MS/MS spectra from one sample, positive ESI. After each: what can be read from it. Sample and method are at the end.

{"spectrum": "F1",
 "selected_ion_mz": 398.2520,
 "peaks": [[80.0537, 1404], [87.0438, 526, "C4H7O2+"], [87.0635, 504], [89.0599, 10000], [102.0663, 1393], [103.0769, 537], [111.0731, 932], [124.0811, 2269], [131.0714, 603], [133.0842, 8345], [153.1072, 515], [155.0993, 2183], [161.1270, 570], [164.1063, 537, "C10H14NO+"], [168.1066, 1009], [177.1126, 6382], [184.1190, 1228], [190.1213, 789], [191.1305, 450], [197.0795, 559, "C10H13O4+"], [199.1269, 822], [210.1152, 636], [216.0558, 461], [221.1375, 1558], [227.1693, 461], [317.0896, 515], [396.1690, 493], [396.2208, 450]]}
-> Best ion formula, uncertain: C21H36NO6+. This scan alone may not settle the call. (p = 0.78). Eluted at 200 s.

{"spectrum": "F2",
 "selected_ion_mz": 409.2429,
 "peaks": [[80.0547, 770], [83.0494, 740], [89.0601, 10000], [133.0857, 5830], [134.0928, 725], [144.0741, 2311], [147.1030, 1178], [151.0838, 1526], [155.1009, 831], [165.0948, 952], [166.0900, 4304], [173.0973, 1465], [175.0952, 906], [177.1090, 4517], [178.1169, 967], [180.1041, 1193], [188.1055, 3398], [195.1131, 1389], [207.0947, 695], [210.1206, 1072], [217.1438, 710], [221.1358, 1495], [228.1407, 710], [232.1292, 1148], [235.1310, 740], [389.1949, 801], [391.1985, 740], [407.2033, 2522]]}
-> Best ion formula, uncertain: C19H37O9+. Eluted at 200 s.

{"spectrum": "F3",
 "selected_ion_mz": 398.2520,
 "peaks": [[80.0539, 701], [87.0436, 1187, "C4H7O2+"], [89.0597, 10000], [101.0564, 560], [102.0680, 2045], [103.0751, 657, "C5H11O2+"], [111.0421, 500], [124.0794, 3342], [133.0858, 8882], [134.0914, 664], [138.0759, 537, "C4H12NO4+"], [140.0930, 440], [146.0925, 1335], [155.1000, 4209], [162.1102, 1164], [164.1039, 440], [168.1067, 515], [175.0987, 717], [177.1123, 6245], [178.1178, 605], [199.1245, 1157], [206.1357, 687], [221.1376, 1455], [281.1385, 455, "C15H21O5+"], [283.1761, 493], [311.1618, 493], [396.2087, 470], [396.2460, 500]]}
-> Best ion formula, uncertain: C21H36NO6+. This scan alone may not settle the call. (p = 0.77). Eluted at 201 s.
